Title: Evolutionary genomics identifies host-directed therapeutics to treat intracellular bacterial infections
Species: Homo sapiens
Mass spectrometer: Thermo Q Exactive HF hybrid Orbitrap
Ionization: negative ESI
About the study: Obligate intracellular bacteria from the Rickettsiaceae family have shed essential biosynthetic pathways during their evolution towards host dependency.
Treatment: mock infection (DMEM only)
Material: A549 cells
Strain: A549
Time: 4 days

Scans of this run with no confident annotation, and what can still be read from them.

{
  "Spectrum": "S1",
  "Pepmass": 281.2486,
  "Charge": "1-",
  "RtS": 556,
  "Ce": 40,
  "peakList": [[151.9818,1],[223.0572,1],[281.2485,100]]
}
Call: Best ion formula, uncertain: C18H33O2-. A better scan would help confirm this.

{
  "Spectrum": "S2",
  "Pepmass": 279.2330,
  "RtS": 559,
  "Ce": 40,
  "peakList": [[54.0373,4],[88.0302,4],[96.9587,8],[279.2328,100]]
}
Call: Best ion formula, uncertain: C18H31O2-. A better scan would help confirm this.

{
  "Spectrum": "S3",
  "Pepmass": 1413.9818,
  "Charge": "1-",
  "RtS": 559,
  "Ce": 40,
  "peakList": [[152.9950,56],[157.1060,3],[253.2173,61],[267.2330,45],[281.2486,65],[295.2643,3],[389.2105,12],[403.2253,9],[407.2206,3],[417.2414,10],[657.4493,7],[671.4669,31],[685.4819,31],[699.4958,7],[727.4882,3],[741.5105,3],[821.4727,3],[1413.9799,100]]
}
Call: Tentatively the lipid CL 69:4 (C78H144O17P2, [M-H]-). A better scan would help confirm this.
Assigned peaks: m/z 152.9950 C3H6O5P-; m/z 253.2173 C16H29O2-; m/z 267.2330 C17H31O2-; m/z 281.2486 C18H33O2-; m/z 295.2643 C19H35O2-; m/z 389.2105 C19H34O6P-; m/z 403.2253 C20H36O6P-; m/z 407.2206 C19H36O7P-; m/z 417.2414 C21H38O6P-; m/z 1413.9799 precursor

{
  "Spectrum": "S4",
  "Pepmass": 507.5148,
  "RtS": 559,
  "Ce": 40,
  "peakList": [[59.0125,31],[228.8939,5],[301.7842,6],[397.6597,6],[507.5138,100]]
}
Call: Best ion formula, uncertain: C34H67O2-. A better scan would help confirm this.

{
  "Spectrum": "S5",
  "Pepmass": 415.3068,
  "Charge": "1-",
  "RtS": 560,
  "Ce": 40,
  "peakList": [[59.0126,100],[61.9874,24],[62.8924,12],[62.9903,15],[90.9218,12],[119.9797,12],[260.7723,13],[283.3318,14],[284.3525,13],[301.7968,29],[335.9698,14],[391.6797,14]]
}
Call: Best ion formula, uncertain: C23H43O6-. A better scan would help confirm this. Much of the strong signal is not assigned to this ion.

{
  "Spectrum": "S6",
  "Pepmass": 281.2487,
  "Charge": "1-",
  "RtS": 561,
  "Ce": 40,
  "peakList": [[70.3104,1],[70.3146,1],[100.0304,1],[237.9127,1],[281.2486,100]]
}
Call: Best ion formula, uncertain: C18H33O2-. A better scan would help confirm this.

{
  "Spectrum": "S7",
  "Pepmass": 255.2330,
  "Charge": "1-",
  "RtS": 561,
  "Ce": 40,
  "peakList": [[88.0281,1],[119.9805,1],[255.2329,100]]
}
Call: Best ion formula, uncertain: C16H31O2-. A better scan would help confirm this.

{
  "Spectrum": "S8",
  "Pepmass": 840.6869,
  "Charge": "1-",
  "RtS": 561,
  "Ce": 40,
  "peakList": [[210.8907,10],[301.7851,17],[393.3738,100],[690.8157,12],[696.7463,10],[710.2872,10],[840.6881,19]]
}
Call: Tentatively the lipid PE O-44:2 (C49H96NO7P, [M-H]-).
Assigned peaks: m/z 393.3738 C26H49O2-; m/z 840.6881 precursor

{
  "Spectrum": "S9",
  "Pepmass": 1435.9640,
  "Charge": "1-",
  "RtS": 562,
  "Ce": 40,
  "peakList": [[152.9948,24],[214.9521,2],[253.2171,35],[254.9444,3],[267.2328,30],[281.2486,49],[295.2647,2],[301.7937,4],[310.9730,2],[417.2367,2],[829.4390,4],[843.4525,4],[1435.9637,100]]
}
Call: Best ion formula, uncertain: C78H142NaO17P2-. Another ion of the same compound would help confirm this.
Assigned peaks: m/z 214.9521 C3H5O7P2-; m/z 253.2171 C16H29O2-; m/z 254.9444 C3H6NaO8P2-; m/z 267.2328 C17H31O2-; m/z 281.2486 C18H33O2-; m/z 295.2647 C19H35O2-; m/z 1435.9637 precursor

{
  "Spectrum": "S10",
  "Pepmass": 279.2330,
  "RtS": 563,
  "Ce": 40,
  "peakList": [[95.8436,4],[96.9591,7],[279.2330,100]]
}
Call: Best ion formula, uncertain: C18H31O2-. A better scan would help confirm this.

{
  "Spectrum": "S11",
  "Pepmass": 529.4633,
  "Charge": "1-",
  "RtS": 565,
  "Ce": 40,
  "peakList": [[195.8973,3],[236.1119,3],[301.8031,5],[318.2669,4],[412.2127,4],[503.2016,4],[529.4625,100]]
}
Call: Best ion formula, uncertain: C35H61O3-. A better scan would help confirm this.

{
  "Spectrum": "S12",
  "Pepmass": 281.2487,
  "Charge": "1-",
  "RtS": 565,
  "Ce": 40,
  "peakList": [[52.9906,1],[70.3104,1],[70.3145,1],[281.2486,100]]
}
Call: Best ion formula, uncertain: C18H33O2-. A better scan would help confirm this.

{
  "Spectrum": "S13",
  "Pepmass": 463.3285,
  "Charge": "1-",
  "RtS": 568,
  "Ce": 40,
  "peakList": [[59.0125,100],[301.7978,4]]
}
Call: Best ion formula, uncertain: C24H47O8-.

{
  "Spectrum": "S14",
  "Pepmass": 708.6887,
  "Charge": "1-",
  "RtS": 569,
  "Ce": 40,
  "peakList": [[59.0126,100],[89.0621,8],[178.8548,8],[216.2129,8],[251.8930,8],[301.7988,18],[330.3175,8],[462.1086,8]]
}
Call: Best ion formula, uncertain: C45H90NO4-.

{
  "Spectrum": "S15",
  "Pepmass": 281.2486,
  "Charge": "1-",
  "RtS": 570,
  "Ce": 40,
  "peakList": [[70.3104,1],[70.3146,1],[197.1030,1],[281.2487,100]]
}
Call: Best ion formula, uncertain: C18H33O2-. A better scan would help confirm this.
